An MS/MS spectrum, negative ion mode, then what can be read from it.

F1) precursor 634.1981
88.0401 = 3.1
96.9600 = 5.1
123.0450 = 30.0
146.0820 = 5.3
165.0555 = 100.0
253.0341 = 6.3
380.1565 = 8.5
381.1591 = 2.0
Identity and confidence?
By mass alone: 146.0820 C6H12NO3-, 123.0450 C7H7O2-. No formula scored well. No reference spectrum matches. Energy setting: 27.5.

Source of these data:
Organism listed for the study: Selaginella moellendorffii
Acquired on: Q Exactive
Study: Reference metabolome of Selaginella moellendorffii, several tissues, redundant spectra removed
